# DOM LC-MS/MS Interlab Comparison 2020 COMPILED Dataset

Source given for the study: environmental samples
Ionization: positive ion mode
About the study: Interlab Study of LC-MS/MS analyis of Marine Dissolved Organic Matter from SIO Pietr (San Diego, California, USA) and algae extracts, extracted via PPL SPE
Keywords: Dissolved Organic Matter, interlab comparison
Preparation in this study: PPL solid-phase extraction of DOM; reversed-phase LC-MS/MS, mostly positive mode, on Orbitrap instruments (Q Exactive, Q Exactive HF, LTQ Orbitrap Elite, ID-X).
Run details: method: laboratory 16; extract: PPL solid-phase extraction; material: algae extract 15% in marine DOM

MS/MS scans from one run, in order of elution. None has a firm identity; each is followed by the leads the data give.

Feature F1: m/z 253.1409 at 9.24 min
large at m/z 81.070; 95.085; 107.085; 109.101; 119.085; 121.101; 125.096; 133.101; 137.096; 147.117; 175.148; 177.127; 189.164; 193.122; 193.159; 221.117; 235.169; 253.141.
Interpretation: Ion formula C12H22NaO4+; adduct and structure open. Another ion of the same compound would help confirm this. Confidence 0.98.
Peak assignments: 253.141 C12H22NaO4+ precursor; 193.122 C12H17O2+ loss of H5NaO2; 177.127 C12H17O+ loss of H5NaO3; 147.117 C11H15+; 137.096 C9H13O+; 133.101 C10H13+; 125.096 C8H13O+; 121.101 C9H13+; 119.085 C9H11+; 109.101 C8H13+; 107.085 C8H11+; 95.085 C7H11+; 81.070 C6H9+

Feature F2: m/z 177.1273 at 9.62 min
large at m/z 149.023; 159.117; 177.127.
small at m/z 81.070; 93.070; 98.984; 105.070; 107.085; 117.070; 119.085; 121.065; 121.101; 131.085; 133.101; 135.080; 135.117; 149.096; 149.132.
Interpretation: Ion formula C12H17O+; adduct and structure open. Confidence 1.00.
Peak assignments: 177.127 C12H17O+ precursor; 159.117 C12H15+ loss of H2O; 149.132 C11H17+ loss of CO; 149.096 C10H13O+ loss of C2H4; 135.117 C10H15+ loss of C2H2O; 135.080 C9H11O+ loss of C3H6; 133.101 C10H13+ loss of C2H4O; 131.085 C10H11+ loss of C2H6O; 121.101 C9H13+ loss of C3H4O; 121.065 C8H9O+ loss of C4H8; 119.085 C9H11+ loss of C3H6O; 117.070 C9H9+ loss of C3H8O; 107.085 C8H11+ loss of C4H6O; 105.070 C8H9+ loss of C4H8O; 93.070 C7H9+ loss of C5H8O; 81.070 C6H9+ loss of C6H8O

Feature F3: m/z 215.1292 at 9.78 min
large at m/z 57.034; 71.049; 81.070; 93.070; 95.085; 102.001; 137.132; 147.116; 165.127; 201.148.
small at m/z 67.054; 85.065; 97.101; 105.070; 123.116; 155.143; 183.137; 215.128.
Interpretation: Likely Octhilinone, CCCCCCCCn1sccc1=O (C11H19NOS, [M+H]+). The selected precursor is its M+1 isotope peak. Confidence 0.82.

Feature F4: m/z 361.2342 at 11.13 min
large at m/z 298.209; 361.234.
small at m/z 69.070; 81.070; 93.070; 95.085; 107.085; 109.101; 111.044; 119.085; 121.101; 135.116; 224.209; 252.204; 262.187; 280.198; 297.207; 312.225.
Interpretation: Ion formula C20H34NaO4+; adduct and structure open. Another ion of the same compound would help confirm this.

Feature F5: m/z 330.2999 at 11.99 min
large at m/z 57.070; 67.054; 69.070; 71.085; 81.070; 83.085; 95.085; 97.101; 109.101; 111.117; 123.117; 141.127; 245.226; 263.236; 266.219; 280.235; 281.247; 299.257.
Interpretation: Likely formula C19H36O3 ([M+NH4]+, ion C19H40NO3+). Confidence 0.87.
Peak assignments: 299.257 C18H35O3+ loss of CH5N; 281.247 C18H33O2+ loss of CH7NO; 263.236 C18H31O+ loss of CH9NO2; 245.226 C18H29+ loss of CH11NO3; 141.127 C9H17O+; 123.117 C9H15+; 111.117 C8H15+; 109.101 C8H13+; 97.101 C7H13+; 95.085 C7H11+; 83.085 C6H11+; 81.070 C6H9+; 71.085 C5H11+; 69.070 C5H9+; 67.054 C5H7+; 57.070 C4H9+

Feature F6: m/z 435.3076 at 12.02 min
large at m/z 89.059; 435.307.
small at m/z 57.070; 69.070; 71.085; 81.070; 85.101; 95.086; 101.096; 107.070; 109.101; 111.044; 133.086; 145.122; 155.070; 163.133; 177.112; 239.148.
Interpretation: Likely formula C24H44O5 ([M+Na]+, ion C24H44NaO5+). Another ion of the same compound would help confirm this. Confidence 0.86.
Peak assignments: 435.307 C24H44NaO5+ precursor; 163.133 C8H19O3+; 155.070 C8H11O3+; 145.122 C8H17O2+; 111.044 C6H7O2+; 109.101 C8H13+; 107.070 C4H11O3+; 101.096 C6H13O+; 95.086 C7H11+; 85.101 C6H13+; 81.070 C6H9+; 71.085 C5H11+; 69.070 C5H9+; 57.070 C4H9+

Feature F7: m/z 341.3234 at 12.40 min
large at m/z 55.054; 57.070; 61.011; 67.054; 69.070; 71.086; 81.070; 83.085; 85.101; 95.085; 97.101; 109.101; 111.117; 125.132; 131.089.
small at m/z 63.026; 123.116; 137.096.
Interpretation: Best ion formula, uncertain: C22H45S+. Confidence 0.63.
Structure candidates, most likely first: 1-ethylsulfanyl-3,7,11,15-tetramethylhexadec-2-ene, CCSCC=C(C)CCCC(C)CCCC(C)CCCC(C)C as [M+H]+ (0.11); CC(=CC[S+](C)C)CCCC(C)CCCC(C)CCCC(C)C as [M]+ (0.07); not listed (0.82)
Peak assignments: 131.089 C7H15S+; 125.132 C9H17+; 123.116 C9H15+; 111.117 C8H15+; 109.101 C8H13+; 97.101 C7H13+; 95.085 C7H11+; 85.101 C6H13+; 83.085 C6H11+; 81.070 C6H9+; 71.086 C5H11+; 69.070 C5H9+; 67.054 C5H7+; 63.026 C2H7S+; 61.011 C2H5S+; 57.070 C4H9+; 55.054 C4H7+

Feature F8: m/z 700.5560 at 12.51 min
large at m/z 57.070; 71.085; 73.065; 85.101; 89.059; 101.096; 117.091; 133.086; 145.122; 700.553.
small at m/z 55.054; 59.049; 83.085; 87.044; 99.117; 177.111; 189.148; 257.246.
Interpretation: Likely formula C36H74O11 ([M+NH4]+, ion C36H78NO11+). Likely class: Organooxygen compounds. Confidence 0.94.
Structure candidates for C36H74O11 [M+NH4]+, most likely first: CCCCCCCCCCCCOCC(C)OCC(C)OCC(C)OCC(C)OCCOCCOCCOCCOCCOCCO (0.30); not listed (0.70)
Peak assignments: 700.553 C36H78NO11+ precursor; 257.246 C16H33O2+; 189.148 C10H21O3+; 177.111 C8H17O4+; 145.122 C8H17O2+; 133.086 C6H13O3+; 117.091 C6H13O2+; 101.096 C6H13O+; 99.117 C7H15+; 89.059 C4H9O2+; 87.044 C4H7O2+; 85.101 C6H13+; 83.085 C6H11+; 73.065 C4H9O+; 71.085 C5H11+; 59.049 C3H7O+; 57.070 C4H9+; 55.054 C4H7+

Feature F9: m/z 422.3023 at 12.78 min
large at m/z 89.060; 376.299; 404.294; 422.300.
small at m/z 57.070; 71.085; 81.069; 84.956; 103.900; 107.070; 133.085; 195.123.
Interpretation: Ion formula C23H45KNO3+; adduct and structure open. Another ion of the same compound would help confirm this.

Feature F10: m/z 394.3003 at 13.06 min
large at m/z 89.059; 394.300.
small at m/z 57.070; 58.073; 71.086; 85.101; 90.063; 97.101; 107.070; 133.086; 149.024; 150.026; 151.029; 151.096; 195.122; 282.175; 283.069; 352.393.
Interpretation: Low-mass fragments fit 133.086 C6H13O3+, 107.070 C4H11O3+, 97.101 C7H13+, 89.059 C4H9O2+, 85.101 C6H13+, 71.086 C5H11+, 57.070 C4H9+.

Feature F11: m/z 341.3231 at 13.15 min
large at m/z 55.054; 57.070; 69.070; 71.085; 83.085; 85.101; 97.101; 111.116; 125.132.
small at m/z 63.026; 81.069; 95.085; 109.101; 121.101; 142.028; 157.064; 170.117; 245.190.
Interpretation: Best ion formula, uncertain: C22H45S+. Confidence 0.63.
Structure candidates, most likely first: 1-ethylsulfanyl-3,7,11,15-tetramethylhexadec-2-ene, CCSCC=C(C)CCCC(C)CCCC(C)CCCC(C)C as [M+H]+ (0.11); CC(=CC[S+](C)C)CCCC(C)CCCC(C)CCCC(C)C as [M]+ (0.07); not listed (0.82)
Peak assignments: 125.132 C9H17+; 111.116 C8H15+; 109.101 C8H13+; 97.101 C7H13+; 95.085 C7H11+; 85.101 C6H13+; 83.085 C6H11+; 81.069 C6H9+; 71.085 C5H11+; 69.070 C5H9+; 63.026 C2H7S+; 57.070 C4H9+; 55.054 C4H7+

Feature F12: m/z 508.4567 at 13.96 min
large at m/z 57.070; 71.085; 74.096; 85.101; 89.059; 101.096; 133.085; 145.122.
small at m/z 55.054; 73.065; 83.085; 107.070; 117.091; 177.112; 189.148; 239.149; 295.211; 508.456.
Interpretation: Likely formula C28H58O6 ([M+NH4]+, ion C28H62NO6+). Confidence 0.90.
Structure candidates for C28H58O6 [M+NH4]+, most likely first: 2-[2-[2-[2-(2-octadecoxyethoxy)ethoxy]ethoxy]ethoxy]ethanol, CCCCCCCCCCCCCCCCCCOCCOCCOCCOCCOCCO (0.30); not listed (0.70)
Peak assignments: 508.456 C28H62NO6+ precursor; 295.211 C14H31O6+; 239.149 C10H23O6+; 189.148 C10H21O3+; 145.122 C8H17O2+; 117.091 C6H13O2+; 107.070 C4H11O3+; 101.096 C6H13O+; 85.101 C6H13+; 83.085 C6H11+; 73.065 C4H9O+; 71.085 C5H11+; 57.070 C4H9+; 55.054 C4H7+

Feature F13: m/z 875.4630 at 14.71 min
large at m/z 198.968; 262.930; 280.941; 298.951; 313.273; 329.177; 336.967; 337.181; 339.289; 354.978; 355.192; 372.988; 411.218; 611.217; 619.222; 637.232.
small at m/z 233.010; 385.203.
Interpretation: Unknown.

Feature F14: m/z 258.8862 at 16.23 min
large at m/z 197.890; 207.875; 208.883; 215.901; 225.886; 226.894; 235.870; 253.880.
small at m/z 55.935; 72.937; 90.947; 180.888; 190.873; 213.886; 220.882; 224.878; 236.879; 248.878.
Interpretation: Likely inorganic or metal-containing ion. Confidence 0.80.

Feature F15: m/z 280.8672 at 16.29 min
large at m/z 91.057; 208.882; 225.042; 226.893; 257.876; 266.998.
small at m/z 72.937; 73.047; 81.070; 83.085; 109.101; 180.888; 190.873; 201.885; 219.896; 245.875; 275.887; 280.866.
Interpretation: Likely inorganic or metal-containing ion. Confidence 0.80.

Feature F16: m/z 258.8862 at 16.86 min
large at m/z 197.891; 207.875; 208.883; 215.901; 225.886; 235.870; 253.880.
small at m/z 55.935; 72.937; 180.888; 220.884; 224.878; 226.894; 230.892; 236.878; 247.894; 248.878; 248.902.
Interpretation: Likely inorganic or metal-containing ion. Confidence 0.80.
